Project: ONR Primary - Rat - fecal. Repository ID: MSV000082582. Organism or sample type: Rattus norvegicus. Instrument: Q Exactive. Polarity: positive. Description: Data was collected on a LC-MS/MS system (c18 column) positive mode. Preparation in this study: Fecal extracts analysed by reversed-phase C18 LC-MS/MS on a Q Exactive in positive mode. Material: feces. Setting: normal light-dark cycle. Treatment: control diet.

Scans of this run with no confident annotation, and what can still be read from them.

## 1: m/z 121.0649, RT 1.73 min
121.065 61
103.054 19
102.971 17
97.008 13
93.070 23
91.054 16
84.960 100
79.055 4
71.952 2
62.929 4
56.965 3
Composition C8H9O+; not identified further. Much of the strong signal is not assigned to this ion.

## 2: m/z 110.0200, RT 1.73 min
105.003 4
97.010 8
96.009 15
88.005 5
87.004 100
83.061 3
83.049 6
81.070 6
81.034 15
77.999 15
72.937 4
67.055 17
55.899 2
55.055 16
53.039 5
Probably not a sample metabolite as such: magnesium adduct ion, MgC2H4N3O+. A better scan would help confirm this. Estimated probability 0.90.

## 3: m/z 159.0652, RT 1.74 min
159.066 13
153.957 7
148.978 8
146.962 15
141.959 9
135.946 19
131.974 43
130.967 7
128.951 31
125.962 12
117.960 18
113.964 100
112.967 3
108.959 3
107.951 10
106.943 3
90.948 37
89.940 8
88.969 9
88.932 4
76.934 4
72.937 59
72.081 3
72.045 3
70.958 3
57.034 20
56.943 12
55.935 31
Ion formula probably C7H11O4+. This spectrum alone may not be enough to confirm it. Much of the strong signal is not assigned to this ion.

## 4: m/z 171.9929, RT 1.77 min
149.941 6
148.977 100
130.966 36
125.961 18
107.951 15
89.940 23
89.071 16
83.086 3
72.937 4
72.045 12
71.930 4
Reads as inorganic or metal-containing ion. Estimated probability 0.80.

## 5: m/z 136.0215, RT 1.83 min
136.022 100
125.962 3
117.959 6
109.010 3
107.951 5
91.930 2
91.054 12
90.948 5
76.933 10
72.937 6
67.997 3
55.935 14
Reads as inorganic or metal-containing ion. Estimated probability 0.80.

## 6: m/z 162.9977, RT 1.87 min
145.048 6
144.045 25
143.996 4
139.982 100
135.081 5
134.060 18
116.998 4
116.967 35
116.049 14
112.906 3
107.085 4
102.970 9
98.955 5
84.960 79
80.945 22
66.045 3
Reads as inorganic or metal-containing ion. Estimated probability 0.80.

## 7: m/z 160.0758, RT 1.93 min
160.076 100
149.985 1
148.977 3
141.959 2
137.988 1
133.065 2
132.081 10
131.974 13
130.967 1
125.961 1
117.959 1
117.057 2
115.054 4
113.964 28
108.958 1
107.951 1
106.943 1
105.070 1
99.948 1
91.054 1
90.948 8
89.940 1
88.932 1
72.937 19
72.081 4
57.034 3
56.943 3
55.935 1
Composition C10H10NO+; not identified further. A better scan would help confirm this.

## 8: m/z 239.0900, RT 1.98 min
239.091 5 precursor
193.086 100 C11H13O3+ loss of CH2O2
175.076 4 C11H11O2+ loss of CH2O2 + H2O
151.076 18 C9H11O2+ loss of C3H4O3
149.096 11 C10H13O+ loss of C2H2O4
147.080 7 C10H11O+ loss of C2H4O4
137.060 4
135.080 18 C9H11O+ loss of C3H4O4
93.070 3
C12H15O5+; most likely C12H14O5 as [M+H]+. No structure assigned. Estimated probability 0.85.

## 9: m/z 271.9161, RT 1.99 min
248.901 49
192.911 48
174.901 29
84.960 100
Reads as inorganic or metal-containing ion. Estimated probability 0.80.

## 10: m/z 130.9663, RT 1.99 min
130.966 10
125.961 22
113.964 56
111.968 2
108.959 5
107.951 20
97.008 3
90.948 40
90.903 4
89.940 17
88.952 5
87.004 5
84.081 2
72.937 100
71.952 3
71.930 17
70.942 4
Reads as inorganic or metal-containing ion. Estimated probability 0.80.

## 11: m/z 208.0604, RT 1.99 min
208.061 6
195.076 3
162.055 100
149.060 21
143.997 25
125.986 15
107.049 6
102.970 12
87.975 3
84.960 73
Probably not a sample metabolite as such: calcium adduct ion, CaC4H14N3O4+. Estimated probability 0.60.

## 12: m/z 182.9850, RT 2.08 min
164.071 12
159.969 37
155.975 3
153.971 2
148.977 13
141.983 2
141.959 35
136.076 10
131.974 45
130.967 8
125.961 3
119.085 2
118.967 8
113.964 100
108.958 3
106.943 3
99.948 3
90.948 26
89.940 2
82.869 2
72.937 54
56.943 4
Reads as inorganic or metal-containing ion. Estimated probability 0.80.

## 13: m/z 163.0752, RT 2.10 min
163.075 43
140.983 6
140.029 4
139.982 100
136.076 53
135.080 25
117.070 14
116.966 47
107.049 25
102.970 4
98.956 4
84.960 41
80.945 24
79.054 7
Composition C10H11O2+; not identified further. Much of the strong signal is not assigned to this ion.

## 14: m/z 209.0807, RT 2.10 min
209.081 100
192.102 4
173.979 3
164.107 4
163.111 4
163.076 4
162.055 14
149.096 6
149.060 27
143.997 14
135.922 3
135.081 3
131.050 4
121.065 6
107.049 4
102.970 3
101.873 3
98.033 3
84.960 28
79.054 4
Ion formula probably C11H13O4+. A better scan would help confirm this.

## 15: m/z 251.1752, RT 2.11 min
251.175 100 precursor
244.167 6
232.928 30
181.097 21 C9H13N2O2+ loss of C5H10
163.086 28 C9H11N2O+ loss of C5H12O
158.928 7
151.127 6
140.840 5
135.092 24 C8H11N2+ loss of C6H12O2
84.960 8
71.086 5 C5H11+ loss of C9H12N2O2
C14H23N2O2+; most likely C14H22N2O2 as [M+H]+. No structure assigned. A better scan would help confirm this. Estimated probability 0.79.

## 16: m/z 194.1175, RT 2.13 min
194.117 100 precursor
135.044 59 C8H7O2+ loss of C3H9N
111.968 3
107.049 3 C7H7O+ loss of C4H9NO
71.952 2
58.066 19 C3H8N+ loss of C8H8O2
Tentatively (4-carboxyphenyl)methyl-trimethylazanium, C[N+](C)(C)Cc1ccc(C(=O)O)cc1 or a related isomer (C11H16NO2, [M]+). Estimated probability 0.52.
Candidates for C11H16NO2 [M]+, with the chance of each: 0.48 (4-carboxyphenyl)methyl-trimethylazanium, C[N+](C)(C)Cc1ccc(C(=O)O)cc1; 0.06 (3-carboxyphenyl)methyl-trimethylazanium, C[N+](C)(C)Cc1cccc(C(=O)O)c1; 0.46 not listed

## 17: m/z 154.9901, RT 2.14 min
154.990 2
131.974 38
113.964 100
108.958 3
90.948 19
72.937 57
Reads as inorganic or metal-containing ion. Estimated probability 0.80.

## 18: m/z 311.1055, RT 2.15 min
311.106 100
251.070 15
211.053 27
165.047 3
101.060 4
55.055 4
Losses from the precursor: C6H10O4 to 165.047. Low-mass fragments fit 101.060 C5H9O2+, 55.055 C4H7+.

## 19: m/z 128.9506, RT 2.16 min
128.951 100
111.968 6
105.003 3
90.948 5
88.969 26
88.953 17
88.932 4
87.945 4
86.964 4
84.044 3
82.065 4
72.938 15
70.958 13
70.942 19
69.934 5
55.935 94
Reads as inorganic or metal-containing ion. Estimated probability 0.80.
